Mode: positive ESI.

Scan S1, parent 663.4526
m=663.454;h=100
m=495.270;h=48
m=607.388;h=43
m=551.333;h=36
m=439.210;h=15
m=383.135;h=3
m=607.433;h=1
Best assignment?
The ion is C42H64O4P+. A better scan would help confirm this. Retention 460 s.

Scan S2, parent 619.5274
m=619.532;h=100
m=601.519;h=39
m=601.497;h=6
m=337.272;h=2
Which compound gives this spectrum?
C39H71O5+; most likely C39H70O5 as [M+H]+. No structure assigned. (p = 0.74). Retention 462 s.
Fragment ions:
619.532 = C39H71O5+ (precursor)
601.519 = C39H69O4+ (H2O lost)

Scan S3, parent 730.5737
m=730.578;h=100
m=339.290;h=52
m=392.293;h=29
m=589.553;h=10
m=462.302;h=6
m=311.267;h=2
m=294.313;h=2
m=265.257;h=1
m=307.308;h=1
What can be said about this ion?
A weak lead: PE O-36:2, C41H80NO7P, [M+H]+. (p = 0.55). Retention 462 s.
Fragment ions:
730.578 = C41H81NO7P+ (precursor)
392.293 = C20H43NO4P+
339.290 = C21H39O3+

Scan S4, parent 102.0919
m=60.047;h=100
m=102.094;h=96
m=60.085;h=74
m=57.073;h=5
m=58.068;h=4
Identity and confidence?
Tentative composition C5H12NO+. Retention 472 s.

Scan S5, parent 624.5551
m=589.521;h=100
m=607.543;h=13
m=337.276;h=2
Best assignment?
C38H74NO5+; most likely C38H70O5 as [M+NH4]+. No structure assigned. Likely class: Glycerolipids. (p = 0.82). Retention 473 s.
Fragment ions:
589.521 = C38H69O4+ (H2O + NH3 lost)

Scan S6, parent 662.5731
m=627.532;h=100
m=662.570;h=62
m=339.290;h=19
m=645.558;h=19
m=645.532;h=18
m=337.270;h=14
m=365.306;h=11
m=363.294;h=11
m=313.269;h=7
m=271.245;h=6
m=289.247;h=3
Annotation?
Tentative composition C41H76NO5+. A better scan would help confirm this. Retention 473 s.

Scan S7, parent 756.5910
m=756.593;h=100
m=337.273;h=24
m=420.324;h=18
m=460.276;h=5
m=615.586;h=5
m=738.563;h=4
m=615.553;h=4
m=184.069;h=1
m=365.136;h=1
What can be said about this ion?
The ion is C43H83NO7P+. A better scan would help confirm this. Retention 473 s.

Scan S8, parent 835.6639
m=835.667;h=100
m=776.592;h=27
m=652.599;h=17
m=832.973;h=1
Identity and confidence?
Probably SM 42:2;O2, C47H93N2O6P, as [M+Na]+. (p = 0.82). Retention 476 s.
Fragment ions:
835.667 = C47H93N2NaO6P+ (precursor)
776.592 = C44H84NNaO6P+ (C3H9N lost)

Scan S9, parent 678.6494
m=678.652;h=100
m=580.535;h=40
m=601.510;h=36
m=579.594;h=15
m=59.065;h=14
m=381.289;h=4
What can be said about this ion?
Reads as inorganic or metal-containing ion. (p = 0.80). Retention 483 s.

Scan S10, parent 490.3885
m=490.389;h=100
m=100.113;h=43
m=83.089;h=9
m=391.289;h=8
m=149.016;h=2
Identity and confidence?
C30H52NO4+; most likely C30H51NO4 as [M+H]+. No structure assigned. (p = 0.87). Retention 485 s.
Fragment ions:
490.389 = C30H52NO4+ (precursor)
100.113 = C6H14N+

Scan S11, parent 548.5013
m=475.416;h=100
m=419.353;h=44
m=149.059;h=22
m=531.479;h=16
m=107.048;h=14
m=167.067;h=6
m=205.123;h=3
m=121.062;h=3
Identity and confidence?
Likely Irganox 1076, CCCCCCCCCCCCCCCCCCOC(=O)CCc1cc(C(C)(C)C)c(O)c(C(C)(C)C)c1 or a close isomer (C35H62O3, [M+NH4]+). Likely class: Fatty Acyls. (p = 0.87). Retention 485 s.
Fragment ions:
531.479 = C35H63O3+ (NH3 lost)
475.416 = C31H55O3+ (C4H11N lost)
419.353 = C27H47O3+
Candidates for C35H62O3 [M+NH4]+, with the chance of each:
Irganox 1076, CCCCCCCCCCCCCCCCCCOC(=O)CCc1cc(C(C)(C)C)c(O)c(C(C)(C)C)c1 45%
octadecyl 3-(2,3-ditert-butyl-4-hydroxyphenyl)propanoate, CCCCCCCCCCCCCCCCCCOC(=O)CCc1ccc(O)c(C(C)(C)C)c1C(C)(C)C 3%
not listed 52%

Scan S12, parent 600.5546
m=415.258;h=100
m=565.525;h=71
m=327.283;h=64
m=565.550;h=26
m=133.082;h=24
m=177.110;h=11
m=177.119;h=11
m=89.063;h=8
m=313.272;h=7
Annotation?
Tentative composition C36H74NO5+. A better scan would help confirm this. Retention 485 s.

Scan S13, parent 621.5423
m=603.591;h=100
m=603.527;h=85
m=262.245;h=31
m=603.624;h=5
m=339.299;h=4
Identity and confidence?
Tentative composition C39H73O5+. Retention 486 s.

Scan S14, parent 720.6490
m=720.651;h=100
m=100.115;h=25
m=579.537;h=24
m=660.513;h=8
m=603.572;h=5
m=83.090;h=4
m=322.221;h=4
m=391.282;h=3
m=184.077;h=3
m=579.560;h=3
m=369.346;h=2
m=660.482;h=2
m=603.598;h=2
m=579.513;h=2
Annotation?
Tentative composition C45H86NO5+. A better scan would help confirm this. Retention 486 s.

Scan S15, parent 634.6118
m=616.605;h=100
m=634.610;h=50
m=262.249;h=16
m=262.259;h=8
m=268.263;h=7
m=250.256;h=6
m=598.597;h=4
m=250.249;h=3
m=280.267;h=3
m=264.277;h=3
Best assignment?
Neutral losses: H2O to 616.605. Ranked ion formulas (unconfirmed): C41H80NO3+ 0.79. The first would be C41H79NO3 as [M+H]+. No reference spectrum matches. Retention 495 s.

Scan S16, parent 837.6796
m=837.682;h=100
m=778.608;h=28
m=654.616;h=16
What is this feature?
Lipid SM 42:1;O2 (C47H95N2O6P, [M+Na]+); chains and positions are not fixed. (p = 0.94). Retention 498 s.
Fragment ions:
837.682 = C47H95N2NaO6P+ (precursor)
778.608 = C44H86NNaO6P+ (C3H9N lost)
654.616 = C42H81NNaO2+

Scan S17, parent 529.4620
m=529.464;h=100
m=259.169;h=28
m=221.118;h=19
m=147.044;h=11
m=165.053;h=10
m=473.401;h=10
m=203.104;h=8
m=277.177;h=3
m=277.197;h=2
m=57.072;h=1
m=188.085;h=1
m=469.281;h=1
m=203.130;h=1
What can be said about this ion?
[M+H]+ of C35H60O3; a weak lead is CCCCCCCCCCCCCCCCCCOC(=O)C=Cc1cc(C(C)(C)C)c(O)c(C(C)(C)C)c1 or something close to it. A better scan would help confirm this. (p = 0.62). Retention 503 s.
Fragment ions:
529.464 = C35H61O3+ (precursor)
473.401 = C31H53O3+ (C4H8 lost)
259.169 = C17H23O2+
221.118 = C13H17O3+
147.044 = C9H7O2+
Candidates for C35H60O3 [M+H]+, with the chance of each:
CCCCCCCCCCCCCCCCCCOC(=O)C=Cc1cc(C(C)(C)C)c(O)c(C(C)(C)C)c1 62%
not listed 38%

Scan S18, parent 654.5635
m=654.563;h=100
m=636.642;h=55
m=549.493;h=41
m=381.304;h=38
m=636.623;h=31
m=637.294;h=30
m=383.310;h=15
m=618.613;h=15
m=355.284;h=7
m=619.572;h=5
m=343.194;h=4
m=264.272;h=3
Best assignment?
Tentative composition C39H76NO6+. A better scan would help confirm this. Retention 507 s.

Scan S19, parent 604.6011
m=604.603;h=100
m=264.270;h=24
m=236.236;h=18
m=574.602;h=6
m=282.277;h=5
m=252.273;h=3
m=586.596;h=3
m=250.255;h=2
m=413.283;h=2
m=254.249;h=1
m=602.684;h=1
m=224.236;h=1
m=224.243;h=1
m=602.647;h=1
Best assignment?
Tentative composition C40H78NO2+. Another ion of the same compound would help confirm this. Retention 507 s.

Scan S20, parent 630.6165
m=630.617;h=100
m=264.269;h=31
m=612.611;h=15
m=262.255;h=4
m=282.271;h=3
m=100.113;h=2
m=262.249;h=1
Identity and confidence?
Tentative composition C42H80NO2+. A better scan would help confirm this. (p = 0.70). Retention 508 s.
Fragment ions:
630.617 = C42H80NO2+ (precursor)
612.611 = C42H78NO+ (H2O lost)
264.269 = C18H34N+
100.113 = C6H14N+

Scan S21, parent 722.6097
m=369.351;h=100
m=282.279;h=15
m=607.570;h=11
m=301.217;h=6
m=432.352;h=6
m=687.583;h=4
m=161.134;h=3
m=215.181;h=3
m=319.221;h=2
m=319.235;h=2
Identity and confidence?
C47H80NO4+; most likely C47H76O4 as [M+NH4]+. No structure assigned. Likely class: Steroids and steroid derivatives. (p = 0.91). Retention 513 s.
Fragment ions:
607.570 = C39H75O4+
369.351 = C27H45+
301.217 = C20H29O2+

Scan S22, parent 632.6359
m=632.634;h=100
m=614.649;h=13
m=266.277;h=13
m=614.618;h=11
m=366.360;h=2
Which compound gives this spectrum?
Tentative composition C42H82NO2+. A better scan would help confirm this. Retention 515 s.

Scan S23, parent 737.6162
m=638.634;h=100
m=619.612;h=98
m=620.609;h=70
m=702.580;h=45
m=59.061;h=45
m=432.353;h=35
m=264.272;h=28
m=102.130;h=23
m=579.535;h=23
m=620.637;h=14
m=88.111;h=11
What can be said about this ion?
Neutral losses: H2O + NH3 to 702.580. By mass alone: 59.061 C2H7N2+. Formula: undetermined. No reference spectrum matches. Retention 517 s.

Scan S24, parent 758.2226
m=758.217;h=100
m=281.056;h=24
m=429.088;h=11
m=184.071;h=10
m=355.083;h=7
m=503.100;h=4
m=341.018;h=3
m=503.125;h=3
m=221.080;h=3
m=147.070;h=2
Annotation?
Reads as siloxane background ion. (p = 0.95). Retention 517 s.

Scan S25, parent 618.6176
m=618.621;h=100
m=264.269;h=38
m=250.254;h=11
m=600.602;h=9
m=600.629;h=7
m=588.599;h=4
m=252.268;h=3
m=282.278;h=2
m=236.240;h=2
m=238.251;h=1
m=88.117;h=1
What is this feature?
The ion is C41H80NO2+. Likely class: Sphingolipids. A better scan would help confirm this. (p = 0.98). Retention 520 s.
Fragment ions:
618.621 = C41H80NO2+ (precursor)
264.269 = C18H34N+
250.254 = C17H32N+

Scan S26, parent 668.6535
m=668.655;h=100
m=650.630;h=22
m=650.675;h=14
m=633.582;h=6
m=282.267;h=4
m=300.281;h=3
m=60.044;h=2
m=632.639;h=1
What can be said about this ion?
The ion is C42H86NO4+. A better scan would help confirm this. Retention 521 s.

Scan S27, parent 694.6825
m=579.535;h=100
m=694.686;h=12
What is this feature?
Reads as inorganic or metal-containing ion. A better scan would help confirm this. (p = 0.78). Retention 521 s.

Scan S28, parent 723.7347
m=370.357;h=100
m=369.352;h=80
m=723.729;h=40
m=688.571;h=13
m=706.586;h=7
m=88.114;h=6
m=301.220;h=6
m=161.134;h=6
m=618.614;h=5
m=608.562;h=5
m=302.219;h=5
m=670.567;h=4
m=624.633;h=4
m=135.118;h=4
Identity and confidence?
Ranked ion formulas (unconfirmed): C46H95N2O3+ 0.59. The first would be C46H94N2O3 as [M+H]+. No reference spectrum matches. Retention 522 s.

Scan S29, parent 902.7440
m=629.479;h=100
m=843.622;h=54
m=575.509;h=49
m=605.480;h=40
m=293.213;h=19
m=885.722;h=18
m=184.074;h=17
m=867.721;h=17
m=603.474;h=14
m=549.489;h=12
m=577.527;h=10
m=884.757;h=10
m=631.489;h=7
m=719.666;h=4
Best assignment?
Tentative composition C55H100NO8+. Retention 524 s.
Fragment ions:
885.722 = C55H97O8+ (NH3 lost)
629.479 = C39H65O6+
605.480 = C37H65O6+
549.489 = C35H65O4+
293.213 = C18H29O3+
184.074 = C9H12O4+•

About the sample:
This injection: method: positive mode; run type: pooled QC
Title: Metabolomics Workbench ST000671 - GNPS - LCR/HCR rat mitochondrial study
